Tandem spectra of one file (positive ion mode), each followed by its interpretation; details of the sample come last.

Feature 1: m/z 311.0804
311.0786 <16%> = C12H15N4O4S+ precursor
245.1047 <19%> = C12H13N4O2+
230.0811 <4%>
218.0260 <7%>
173.0571 <13%> = C6H9N2O4+
157.0786 <8%>
157.0509 <5%>
157.0147 <4%>
156.0775 <100%> = C6H10N3O2+ (*Nc1cc(OC)nc(OC)n1)
156.0122 <29%> = C6H6NO2S+ (*S(=O)(=O)c1ccc(N)cc1)
155.0682 <7%>
154.0620 <16%> = C6H8N3O2+ (*Nc1cc(OC)nc(OC)n1)
141.0532 <8%>
109.0456 <4%>
108.0450 <41%> = C6H6NO+
92.0488 <3%>
Call: Likely Sulfadimethoxine, COc1cc(NS(=O)(=O)c2ccc(N)cc2)nc(OC)n1 (C12H14N4O4S, [M+H]+). Likely class: Benzene and substituted derivatives. Confidence 0.78. tR 3.8 min.
Ranked candidates for C12H14N4O4S [M+H]+: 0.78 Sulfadimethoxine, COc1cc(NS(=O)(=O)c2ccc(N)cc2)nc(OC)n1 | 0.09 sulphamoprine, COc1cc(OC)nc(NS(=O)(=O)c2ccc(N)cc2)n1 | 0.05 Sulfadoxine, COc1ncnc(NS(=O)(=O)c2ccc(N)cc2)c1OC | 0.08 something else

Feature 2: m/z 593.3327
593.3317 <15%> = C33H45N4O6+ precursor
591.3358 <4%>
470.2623 <6%> = C26H36N3O5+
469.2534 <15%> = C30H33N2O3+
468.2523 <20%>
467.2401 <6%> = C28H35O6+
346.1740 <4%>
345.1741 <24%>
344.1710 <94%>
343.1645 <100%>
342.1606 <3%>
301.1635 <4%> = C15H25O6+
285.1605 <4%> = C17H21N2O2+
271.1508 <3%>
166.0887 <3%>
Call: Ion C33H45N4O6+, likely [M+H]+ of C33H44N4O6; structure open. Confidence 0.87. tR 4.2 min.
Ranked candidates for C33H44N4O6 [M+H]+: 0.12 CCC1=C(C)C(=O)NC1CC1=NC(=Cc2[nH]c(CC3NC(=O)C(CC)C3C)c(C)c2CCC(=O)O)C(CCC(=O)O)=C1C (in silico) | 0.04 CCC=C(C)C(Cc1[nH]c(C=C2N=C(CC3NC(=O)C(C)=C3CC)C(C)=C2CCC(=O)O)c(CCC(=O)O)c1C)NC=O | 0.84 something else

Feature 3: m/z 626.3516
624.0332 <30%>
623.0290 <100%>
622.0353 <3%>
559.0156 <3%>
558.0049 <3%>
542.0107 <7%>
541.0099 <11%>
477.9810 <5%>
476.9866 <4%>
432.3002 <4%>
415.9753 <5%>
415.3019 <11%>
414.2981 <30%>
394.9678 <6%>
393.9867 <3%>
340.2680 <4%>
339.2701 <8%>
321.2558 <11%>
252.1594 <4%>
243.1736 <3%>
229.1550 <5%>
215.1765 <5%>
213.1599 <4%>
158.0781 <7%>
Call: The ion is C32H52NO11+. Some main peaks are unassigned, so the spectrum may be mixed. tR 4.9 min.

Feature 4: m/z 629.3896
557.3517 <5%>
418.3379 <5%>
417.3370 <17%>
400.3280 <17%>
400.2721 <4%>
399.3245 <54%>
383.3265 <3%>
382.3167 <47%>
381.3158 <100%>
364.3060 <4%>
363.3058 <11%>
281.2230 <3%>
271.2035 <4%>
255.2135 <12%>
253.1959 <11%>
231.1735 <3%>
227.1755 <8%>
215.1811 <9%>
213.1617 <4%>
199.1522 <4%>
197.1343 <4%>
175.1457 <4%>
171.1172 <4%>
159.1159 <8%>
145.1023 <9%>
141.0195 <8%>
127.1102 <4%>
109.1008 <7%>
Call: Ion C33H57O11+, likely [M+H]+ of C33H56O11; structure open. tR 4.9 min.

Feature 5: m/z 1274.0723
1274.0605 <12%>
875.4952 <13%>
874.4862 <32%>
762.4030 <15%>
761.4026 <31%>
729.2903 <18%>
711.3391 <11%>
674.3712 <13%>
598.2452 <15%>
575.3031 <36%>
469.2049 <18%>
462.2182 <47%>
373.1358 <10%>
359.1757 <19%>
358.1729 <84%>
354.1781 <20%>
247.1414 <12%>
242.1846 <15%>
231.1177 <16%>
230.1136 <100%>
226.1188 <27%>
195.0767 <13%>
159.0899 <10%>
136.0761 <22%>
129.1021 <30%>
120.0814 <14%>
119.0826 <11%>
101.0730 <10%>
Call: By mass alone: 120.0814 C8H10N+, 101.0730 C4H9N2O+. tR 5.2 min.

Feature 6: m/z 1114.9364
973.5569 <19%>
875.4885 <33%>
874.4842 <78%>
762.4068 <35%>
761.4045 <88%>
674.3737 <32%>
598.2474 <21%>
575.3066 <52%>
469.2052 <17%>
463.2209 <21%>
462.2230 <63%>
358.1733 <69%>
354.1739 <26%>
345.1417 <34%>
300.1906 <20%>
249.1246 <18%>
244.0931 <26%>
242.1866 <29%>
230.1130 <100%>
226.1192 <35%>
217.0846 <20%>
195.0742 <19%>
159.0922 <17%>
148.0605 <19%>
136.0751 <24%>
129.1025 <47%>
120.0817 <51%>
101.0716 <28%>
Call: By mass alone: 120.0817 C8H10N+, 101.0716 C4H9N2O+. tR 5.2 min.

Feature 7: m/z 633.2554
633.2554 <22%> = C33H37N4O9+ precursor
430.1687 <5%>
429.1650 <12%>
428.1582 <4%>
427.1491 <11%>
411.1604 <4%>
399.1578 <5%>
327.1354 <12%> = C18H19N2O4+
326.1263 <6%> = C15H20NO7+
317.1160 <6%>
315.1338 <3%>
301.1207 <10%>
300.1417 <17%>
299.1396 <100%> = C17H19N2O3+
286.1285 <5%>
285.1233 <4%>
283.1057 <4%>
255.1153 <9%>
229.0986 <4%>
207.1136 <4%>
205.0982 <5%> = C11H13N2O2+
190.0869 <6%> = C11H12NO2+
187.0888 <3%>
Call: Tentative composition C33H37N4O9+. Confidence 0.66. tR 5.2 min.

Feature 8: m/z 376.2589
376.2589 <100%> = C21H34N3O3+ precursor
359.2583 <2%>
358.2490 <3%> = C21H32N3O2+
343.2228 <2%>
303.1908 <5%>
302.1877 <42%> = C17H24N3O2+
294.1955 <3%> = C19H24N3+
293.1862 <29%> = C16H25N2O3+
292.2016 <44%> = C16H26N3O2+ (*Nc1cc(NC(=O)C(C)(C)C)cc(NC(=O)C(C)(C)C)c1)
292.1376 <2%>
276.1763 <4%>
275.1751 <17%> = C16H23N2O2+ (*c1cc(NC(=O)C(C)(C)C)cc(NC(=O)C(C)(C)C)c1)
274.1897 <4%> = C16H24N3O+
262.2535 <9%> = C18H32N+
219.1121 <7%> = C12H15N2O2+
218.1310 <12%>
210.1327 <5%>
210.1129 <5%> = C11H16NO3+
209.1283 <33%> = C11H17N2O2+
208.1434 <7%> = C11H18N3O+
191.1183 <2%> = C11H15N2O+
126.0555 <4%> = C6H8NO2+
125.0719 <4%> = C6H9N2O+
Call: Likely CC(C)(C)C(=O)Nc1cc(NC(=O)C(C)(C)C)cc(NC(=O)C(C)(C)C)c1 (C21H33N3O3, [M+H]+). Confidence 0.70. tR 5.5 min.
Ranked candidates for C21H33N3O3 [M+H]+: 0.70 CC(C)(C)C(=O)Nc1cc(NC(=O)C(C)(C)C)cc(NC(=O)C(C)(C)C)c1 | 0.30 something else

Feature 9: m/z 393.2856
378.2643 <4%>
377.2632 <20%>
376.2598 <100%> = C21H34N3O3+
302.1862 <20%>
293.1882 <14%> = C16H25N2O3+
292.1999 <12%> = C16H26N3O2+
275.1797 <8%>
209.1277 <7%> = C11H17N2O2+
Call: [M+NH4]+ of C21H33N3O3; best candidate, uncertain: CC(C)(C)C(=O)Nc1cc(NC(=O)C(C)(C)C)cc(NC(=O)C(C)(C)C)c1. Likely class: Benzene and substituted derivatives. Confidence 0.67. tR 5.5 min.
Ranked candidates for C21H33N3O3 [M+NH4]+: 0.67 CC(C)(C)C(=O)Nc1cc(NC(=O)C(C)(C)C)cc(NC(=O)C(C)(C)C)c1 | 0.05 N-[3,5-bis(2-methylbutanoylamino)phenyl]-2-methylbutanamide, CCC(C)C(=O)Nc1cc(NC(=O)C(C)CC)cc(NC(=O)C(C)CC)c1 | 0.28 something else

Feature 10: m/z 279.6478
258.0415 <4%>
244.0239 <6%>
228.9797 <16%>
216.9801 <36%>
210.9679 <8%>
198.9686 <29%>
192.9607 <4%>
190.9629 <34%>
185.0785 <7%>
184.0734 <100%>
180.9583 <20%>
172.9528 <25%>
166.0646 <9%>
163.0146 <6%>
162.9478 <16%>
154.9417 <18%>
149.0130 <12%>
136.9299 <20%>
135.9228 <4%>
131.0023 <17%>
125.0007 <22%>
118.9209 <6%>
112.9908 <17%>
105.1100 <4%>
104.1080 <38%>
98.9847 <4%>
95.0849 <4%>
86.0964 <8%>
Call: Unknown. tR 6.3 min.

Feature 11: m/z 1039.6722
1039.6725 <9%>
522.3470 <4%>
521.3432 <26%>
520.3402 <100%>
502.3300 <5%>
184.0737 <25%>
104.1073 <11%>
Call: Tentative composition C52H101N2O14P2+. Some main peaks are unassigned, so the spectrum may be mixed. tR 6.4 min.

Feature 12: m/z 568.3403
568.3398 <7%> = C30H51NO7P+ precursor
508.2534 <10%>
507.2486 <30%>
361.2686 <3%>
185.0778 <7%>
184.0741 <100%>
146.9824 <11%>
125.0000 <3%>
104.1078 <33%> = C5H14NO+
86.0976 <4%>
Call: Likely the lipid LPC 22:6 (C30H50NO7P, [M+H]+). Confidence 0.85. tR 6.4 min.

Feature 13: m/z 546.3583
546.3582 <6%> = C28H53NO7P+ precursor
485.2672 <6%>
339.2910 <9%> = C21H39O3+
185.0765 <6%>
184.0737 <100%>
146.9824 <11%>
124.9982 <5%>
104.1071 <14%> = C5H14NO+
Call: Likely the lipid LPC 20:3 (C28H52NO7P, [M+H]+). Confidence 0.73. tR 6.7 min.

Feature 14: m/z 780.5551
780.5520 <8%> = C42H80NNaO8P+ precursor
723.4867 <4%>
722.4969 <4%>
721.4737 <9%> = C39H71NaO8P+
599.5009 <6%>
598.4956 <5%>
597.4862 <12%>
576.5101 <3%>
575.5085 <7%>
184.0752 <100%>
146.9829 <28%> = C2H5NaO4P+
Call: Tentative composition C42H80NNaO8P+. Likely class: Glycerophospholipids. Confidence 0.62. tR 6.7 min.

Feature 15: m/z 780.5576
780.5624 <9%> = C42H80NNaO8P+ precursor
723.5059 <5%>
722.4861 <5%>
721.4852 <11%> = C39H71NaO8P+
599.5094 <5%>
598.4927 <4%>
597.4904 <15%>
575.5052 <8%>
185.0765 <4%>
184.0747 <100%>
146.9831 <36%>
104.1096 <3%>
Call: Tentative composition C42H80NNaO8P+. Confidence 0.62. tR 6.7 min.

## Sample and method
Source: Homo sapiens
Mass spectrometer: maXis
Study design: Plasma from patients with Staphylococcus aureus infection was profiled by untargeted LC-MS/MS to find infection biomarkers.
Material: plasma
Project: S aureus infection biomarkers
